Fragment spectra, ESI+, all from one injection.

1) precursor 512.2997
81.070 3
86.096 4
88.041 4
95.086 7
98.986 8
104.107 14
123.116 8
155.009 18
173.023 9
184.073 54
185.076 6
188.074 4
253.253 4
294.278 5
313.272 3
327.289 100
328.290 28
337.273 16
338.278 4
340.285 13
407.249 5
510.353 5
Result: Likely the lipid LPS 17:0 (C23H46NO9P, [M+H]+). It comes off at 7.0 min.
Fragment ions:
- 86.096 = C5H12N+
- 95.086 = C7H11+
- 104.107 = C5H14NO+
- 123.116 = C9H15+
- 184.073 = C5H15NO4P+
- 253.253 = C17H33O+
- 327.289 = C20H39O3+ (C3H8NO6P lost)
- 337.273 = C21H37O3+ (C2H10NO6P lost)
- 340.285 = C20H38NO3+ (C3H9O6P lost)

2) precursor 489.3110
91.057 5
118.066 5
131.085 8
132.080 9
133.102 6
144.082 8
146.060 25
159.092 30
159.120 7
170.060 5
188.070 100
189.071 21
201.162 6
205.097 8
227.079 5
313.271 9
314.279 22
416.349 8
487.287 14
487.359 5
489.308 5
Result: Fragments with one fitting formula: 159.092 C10H11N2+, 133.102 C10H13+, 131.085 C10H11+, 118.066 C8H8N+. Commonly read as 159.092 (tryptophan immonium), though other structures fit. No formula scored well. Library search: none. It comes off at 7.5 min.

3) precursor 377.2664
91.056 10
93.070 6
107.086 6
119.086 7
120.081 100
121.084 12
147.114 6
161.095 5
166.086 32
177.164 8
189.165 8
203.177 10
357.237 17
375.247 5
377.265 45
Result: Fragments with one fitting formula: 120.081 C8H10N+, 107.086 C8H11+, 93.070 C7H9+. Commonly read as 120.081 (phenylalanine immonium), though other structures fit. No formula scored well. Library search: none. It comes off at 7.7 min.

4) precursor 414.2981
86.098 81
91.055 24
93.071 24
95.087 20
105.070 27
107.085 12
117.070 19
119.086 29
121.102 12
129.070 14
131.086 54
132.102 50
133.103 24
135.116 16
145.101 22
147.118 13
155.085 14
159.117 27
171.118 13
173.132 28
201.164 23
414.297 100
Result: C24H41NNaO3+; most likely C24H41NO3 as [M+Na]+. No structure assigned. This ion alone may not settle the call. It comes off at 7.7 min.
Fragment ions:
- 93.071 = C7H9+
- 105.070 = C8H9+
- 107.085 = C8H11+
- 117.070 = C9H9+
- 119.086 = C9H11+
- 121.102 = C9H13+
- 129.070 = C10H9+
- 131.086 = C10H11+
- 132.102 = C6H14NO2+
- 135.116 = C10H15+
- 145.101 = C11H13+
- 155.085 = C12H11+
- 159.117 = C12H15+
- 171.118 = C13H15+
- 201.164 = C15H21+
- 414.297 = C24H41NNaO3+ (precursor)

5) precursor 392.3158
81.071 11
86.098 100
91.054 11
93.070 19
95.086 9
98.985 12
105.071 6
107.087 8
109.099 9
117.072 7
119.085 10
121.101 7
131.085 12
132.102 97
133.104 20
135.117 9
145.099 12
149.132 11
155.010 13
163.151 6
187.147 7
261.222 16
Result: C24H42NO3+; most likely C24H41NO3 as [M+H]+. No structure assigned. It comes off at 7.7 min.

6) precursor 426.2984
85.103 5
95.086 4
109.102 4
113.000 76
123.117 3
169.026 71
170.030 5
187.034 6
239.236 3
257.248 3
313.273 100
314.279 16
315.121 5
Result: [M+Na]+ of C25H41NO3; a weak lead is Phe-C16:0, CCCCCCCCCCCCCCCC(=O)NC(Cc1ccccc1)C(=O)O or something close to it. This ion alone may not settle the call. It comes off at 8.3 min.
Fragment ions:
- 95.086 = C7H11+
- 169.026 = C9H6NaO2+
- 313.273 = C19H37O3+ (C6H4NNa lost)

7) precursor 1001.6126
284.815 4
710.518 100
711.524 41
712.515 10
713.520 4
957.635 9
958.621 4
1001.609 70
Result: C49H90N2NaO17+; most likely C49H90N2O17 as [M+Na]+. No structure assigned. Class: Sphingolipids. This ion alone may not settle the call. It comes off at 9.7 min.
Fragment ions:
- 711.524 = C37H75O12+
- 712.515 = C41H71NNaO7+
- 1001.609 = C49H90N2NaO17+ (precursor)

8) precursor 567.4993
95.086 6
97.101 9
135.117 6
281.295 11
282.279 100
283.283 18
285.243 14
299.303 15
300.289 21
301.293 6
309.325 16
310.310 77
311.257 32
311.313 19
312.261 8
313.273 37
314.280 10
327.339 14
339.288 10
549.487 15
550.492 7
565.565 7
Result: Composition C35H67O5+; not identified further. Much of the strong signal is not assigned to this ion. It comes off at 10.7 min.

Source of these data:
Organism: Kyphosus sandwicensis
MS platform: maXis
Preparation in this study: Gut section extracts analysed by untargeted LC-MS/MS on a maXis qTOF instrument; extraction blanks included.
Sample metadata: material: gut (foregut or midgut); treatment: Sargassum diet; setting: farmed
Project: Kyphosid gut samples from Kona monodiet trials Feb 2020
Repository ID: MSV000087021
